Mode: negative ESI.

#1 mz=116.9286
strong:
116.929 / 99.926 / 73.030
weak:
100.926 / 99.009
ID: No formula scored well. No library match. The spectrum may be mixed. Retention time: 709 s. CE 57.

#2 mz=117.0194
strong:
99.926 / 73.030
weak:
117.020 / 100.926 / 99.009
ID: Likely Succinic acid, O=C(O)CCC(=O)O (C4H6O4, [M-H]-). Retention time: 709 s. CE 57.
Ranked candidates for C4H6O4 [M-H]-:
Succinic acid, O=C(O)CCC(=O)O, p=0.75
not listed, p=0.25
Peaks:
117.020 C4H5O4- precursor
99.009 C4H3O3- loss of H2O
73.030 C3H5O2- loss of CO2

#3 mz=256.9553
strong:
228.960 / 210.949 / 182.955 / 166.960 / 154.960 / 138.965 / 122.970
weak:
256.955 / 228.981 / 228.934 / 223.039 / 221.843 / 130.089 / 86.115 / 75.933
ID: Reads as inorganic or metal-containing ion. Retention time: 709 s. CE 57.

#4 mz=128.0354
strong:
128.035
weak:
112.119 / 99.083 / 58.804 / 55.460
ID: The ion is C5H6NO3-. This scan alone may not settle the call. Retention time: 710 s. CE 57.

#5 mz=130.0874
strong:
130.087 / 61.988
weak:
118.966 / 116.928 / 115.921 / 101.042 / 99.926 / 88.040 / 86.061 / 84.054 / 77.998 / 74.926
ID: The ion is C6H12NO2-. The spectrum may be mixed. Retention time: 710 s. CE 57.

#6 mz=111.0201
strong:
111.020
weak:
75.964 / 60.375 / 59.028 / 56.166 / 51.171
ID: The ion is C4H3N2O2-. This scan alone may not settle the call. Some main peaks are unassigned, so the spectrum may be mixed. Retention time: 711 s. CE 57.

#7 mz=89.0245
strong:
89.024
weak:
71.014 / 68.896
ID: Ion formula probably C3H5O3-. Retention time: 712 s. CE 57.

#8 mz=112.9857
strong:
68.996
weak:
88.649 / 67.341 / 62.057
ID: Likely Trifluoroacetic acid, O=C(O)C(F)(F)F (C2HF3O2, [M-H]-). Class: Carboxylic acids and derivatives. This scan alone may not settle the call. Retention time: 712 s. CE 57.
Ranked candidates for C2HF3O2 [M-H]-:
Trifluoroacetic acid, O=C(O)C(F)(F)F, p=0.72
2,2-difluoro-2-hydroxyacetyl fluoride, O=C(F)C(O)(F)F, p=0.03
not listed, p=0.25
Peaks:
68.996 CF3- loss of CO2

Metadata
Organism listed for the study: Eggerthella lenta
MS platform: Thermo Q Exactive HF hybrid Orbitrap
This injection: chromatography: HILIC; ACQUITY UPLC BEH Amide (150 x 2.1mm,1.7um); time point: TP3; sample: R_2243_TP3i_2; material: Bacterial culture supernatant; strain: 2243
Dataset: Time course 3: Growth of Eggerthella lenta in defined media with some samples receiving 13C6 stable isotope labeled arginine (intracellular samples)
